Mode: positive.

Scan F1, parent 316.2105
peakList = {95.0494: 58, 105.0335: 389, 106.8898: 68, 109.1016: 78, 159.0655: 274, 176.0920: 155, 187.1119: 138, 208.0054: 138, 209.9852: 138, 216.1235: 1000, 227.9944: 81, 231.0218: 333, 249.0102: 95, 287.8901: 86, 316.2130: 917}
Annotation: Tentative composition C16H30NO5+. Confidence 0.58. Retention 39 s.
Fragment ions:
95.0494 = C6H7O+
105.0335 = C7H5O+
109.1016 = C8H13+
159.0655 = C7H11O4+ (C9H19NO lost)
176.0920 = C7H14NO4+ (C9H16O lost)
187.1119 = C13H15O+ (C3H15NO4 lost)
216.1235 = C10H18NO4+ (C6H12O lost)
316.2130 = C16H30NO5+ (precursor)
Chance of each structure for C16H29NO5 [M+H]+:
COC(=O)CCC(=O)OCCN1C(C)(C)CC(O)CC1(C)C (7%)
C=C(CC(=O)OC)OOCCN1C(C)(C)CC(O)CC1(C)C (3%)
other (90%)

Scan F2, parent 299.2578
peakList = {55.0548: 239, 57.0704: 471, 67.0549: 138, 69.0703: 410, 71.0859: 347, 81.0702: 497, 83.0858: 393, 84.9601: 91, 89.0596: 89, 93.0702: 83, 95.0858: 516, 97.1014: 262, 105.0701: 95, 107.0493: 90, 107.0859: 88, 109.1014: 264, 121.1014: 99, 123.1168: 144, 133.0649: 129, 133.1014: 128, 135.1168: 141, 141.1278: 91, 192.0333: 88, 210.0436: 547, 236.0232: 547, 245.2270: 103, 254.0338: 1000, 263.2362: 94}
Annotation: C18H35O3+; most likely C18H34O3 as [M+H]+. No structure assigned. Confidence 0.74. Retention 42 s.
Fragment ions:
55.0548 = C4H7+
57.0704 = C4H9+
67.0549 = C5H7+
69.0703 = C5H9+
71.0859 = C5H11+
81.0702 = C6H9+
83.0858 = C6H11+
93.0702 = C7H9+
95.0858 = C7H11+
97.1014 = C7H13+
105.0701 = C8H9+ (C10H26O3 lost)
107.0493 = C7H7O+ (C11H28O2 lost)
107.0859 = C8H11+ (C10H24O3 lost)
109.1014 = C8H13+ (C10H22O3 lost)
121.1014 = C9H13+ (C9H22O3 lost)
123.1168 = C9H15+ (C9H20O3 lost)
133.1014 = C10H13+ (C8H22O3 lost)
135.1168 = C10H15+ (C8H20O3 lost)
141.1278 = C9H17O+ (C9H18O2 lost)
245.2270 = C18H29+ (3 H2O lost)
263.2362 = C18H31O+ (2 H2O lost)
Chance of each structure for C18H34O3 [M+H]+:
FA 18:1+1O, CCCCCCCCC1OC1CCCCCCCC(=O)O (10%)
10-Oxooctadecanoic acid, CCCCCCCCC(=O)CCCCCCCCC(=O)O (4%)
other (86%)

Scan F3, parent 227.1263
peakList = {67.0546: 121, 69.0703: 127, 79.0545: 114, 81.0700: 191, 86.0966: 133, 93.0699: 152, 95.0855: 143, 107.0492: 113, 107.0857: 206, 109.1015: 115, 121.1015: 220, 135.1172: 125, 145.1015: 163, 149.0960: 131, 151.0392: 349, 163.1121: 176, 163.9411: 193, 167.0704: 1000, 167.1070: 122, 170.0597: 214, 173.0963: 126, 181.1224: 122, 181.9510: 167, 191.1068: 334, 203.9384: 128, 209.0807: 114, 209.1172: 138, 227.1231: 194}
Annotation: Fragments with one fitting formula: 163.1121 C11H15O+, 135.1172 C10H15+, 121.1015 C9H13+, 109.1015 C8H13+, 107.0857 C8H11+, 107.0492 C7H7O+, 95.0855 C7H11+, 93.0699 C7H9+, 86.0966 C5H12N+, 81.0700 C6H9+, 79.0545 C6H7+, 69.0703 C5H9+, 67.0546 C5H7+. Retention 39 s.

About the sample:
Acquired on: Q Exactive
Run details: run type: blank; method: C18 positive ESI, Q Exactive
Project: Amerindians UrbanizationGradient
